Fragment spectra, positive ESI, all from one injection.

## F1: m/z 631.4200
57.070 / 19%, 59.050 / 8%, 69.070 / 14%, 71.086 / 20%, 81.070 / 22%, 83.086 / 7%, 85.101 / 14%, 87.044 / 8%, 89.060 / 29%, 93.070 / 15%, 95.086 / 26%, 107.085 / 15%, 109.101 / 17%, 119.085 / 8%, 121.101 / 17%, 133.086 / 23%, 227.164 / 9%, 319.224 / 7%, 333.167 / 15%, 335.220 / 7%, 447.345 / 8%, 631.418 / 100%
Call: Ranked ion formulas (unconfirmed): C37H59O8+ (score 0.52, explains 95%). The first would be C37H58O8 as [M+H]+. Under C37H59O8+: assigned ions: 95.086 C7H11+, 81.070 C6H9+. RT 5.1 min.

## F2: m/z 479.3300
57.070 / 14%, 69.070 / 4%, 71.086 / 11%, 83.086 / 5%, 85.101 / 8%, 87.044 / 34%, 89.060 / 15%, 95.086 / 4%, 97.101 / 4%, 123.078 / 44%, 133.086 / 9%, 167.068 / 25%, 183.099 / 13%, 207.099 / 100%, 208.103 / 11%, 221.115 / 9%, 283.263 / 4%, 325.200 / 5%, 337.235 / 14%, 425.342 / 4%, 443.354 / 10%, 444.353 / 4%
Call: By mass alone: 89.060 C4H9O2+, 87.044 C4H7O2+, 85.101 C6H13+, 71.086 C5H11+, 57.070 C4H9+. Commonly read as 89.060 (polyethylene glycol unit), though other structures fit. RT 5.1 min.

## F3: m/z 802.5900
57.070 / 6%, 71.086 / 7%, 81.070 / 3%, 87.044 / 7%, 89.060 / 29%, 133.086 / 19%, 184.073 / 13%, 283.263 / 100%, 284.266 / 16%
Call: Likely CCCCCCCCCCCCCCCC(=O)OCCOCCOCCOCCOCCOCCOCCOCCOCCOCCOCCOCCO or a close isomer (C40H80O14, [M+NH4]+). Likely class: Fatty Acyls. RT 5.2 min.
Candidates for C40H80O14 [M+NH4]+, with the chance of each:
CCCCCCCCCCCCCCCC(=O)OCCOCCOCCOCCOCCOCCOCCOCCOCCOCCOCCOCCO, p=0.71
other, p=0.29

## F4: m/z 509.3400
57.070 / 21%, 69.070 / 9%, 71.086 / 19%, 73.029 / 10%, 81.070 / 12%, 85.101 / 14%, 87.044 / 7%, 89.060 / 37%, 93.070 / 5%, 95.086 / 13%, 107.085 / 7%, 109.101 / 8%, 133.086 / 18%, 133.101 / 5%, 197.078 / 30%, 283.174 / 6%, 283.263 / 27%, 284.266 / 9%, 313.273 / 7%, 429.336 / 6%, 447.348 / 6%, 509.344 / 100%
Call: By mass alone: 95.086 C7H11+, 89.060 C4H9O2+, 85.101 C6H13+, 71.086 C5H11+, 57.070 C4H9+. Commonly read as 89.060 (polyethylene glycol unit), though other structures fit. RT 5.2 min.

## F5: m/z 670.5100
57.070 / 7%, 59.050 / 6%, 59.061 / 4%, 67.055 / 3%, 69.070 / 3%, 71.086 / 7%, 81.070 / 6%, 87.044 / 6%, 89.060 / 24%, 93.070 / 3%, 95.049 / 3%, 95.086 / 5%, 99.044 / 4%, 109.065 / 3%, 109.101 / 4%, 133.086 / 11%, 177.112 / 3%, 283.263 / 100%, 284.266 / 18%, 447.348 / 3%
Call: Likely CCCCCCCCCCCCCCCC(=O)OCCOCCOCCOCCOCCOCCOCCOCCOCCO or a close isomer (C34H68O11, [M+NH4]+). Likely class: Fatty Acyls. RT 5.3 min.
Candidates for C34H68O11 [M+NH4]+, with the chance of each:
CCCCCCCCCCCCCCCC(=O)OCCOCCOCCOCCOCCOCCOCCOCCOCCO, p=0.73
other, p=0.27

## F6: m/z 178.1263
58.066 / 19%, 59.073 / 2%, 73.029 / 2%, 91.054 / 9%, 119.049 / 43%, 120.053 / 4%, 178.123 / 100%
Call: By mass alone: 58.066 C3H8N+. RT 5.3 min.

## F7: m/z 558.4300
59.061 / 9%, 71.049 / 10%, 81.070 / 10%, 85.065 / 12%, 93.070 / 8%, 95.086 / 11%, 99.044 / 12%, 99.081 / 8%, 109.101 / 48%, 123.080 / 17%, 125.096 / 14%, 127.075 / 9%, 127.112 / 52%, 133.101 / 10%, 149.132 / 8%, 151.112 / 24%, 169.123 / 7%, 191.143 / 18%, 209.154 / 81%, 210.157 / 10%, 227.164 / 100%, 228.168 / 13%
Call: By mass alone: 133.101 C10H13+, 109.101 C8H13+, 95.086 C7H11+, 81.070 C6H9+, 59.061 C2H7N2+. RT 5.3 min.

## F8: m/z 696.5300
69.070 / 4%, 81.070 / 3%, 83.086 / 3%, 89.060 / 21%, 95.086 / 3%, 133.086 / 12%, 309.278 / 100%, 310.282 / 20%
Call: [M+NH4]+ of C36H70O11; a weak lead is CCCCCCCCC=CCCCCCCCC(=O)OCCOCCOCCOCCOCCOCCOCCOCCOCCO or something close to it. Likely class: Fatty Acyls. RT 5.3 min.
Candidates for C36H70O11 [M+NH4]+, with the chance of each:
CCCCCCCCC=CCCCCCCCC(=O)OCCOCCOCCOCCOCCOCCOCCOCCOCCO, p=0.65
other, p=0.35

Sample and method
Organism or sample type: Homo sapiens
Mass spectrometer: Q Exactive
Time: day 4
Method: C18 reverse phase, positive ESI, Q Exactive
Extract: ethanol-water (9:1)
Material: feces
MassIVE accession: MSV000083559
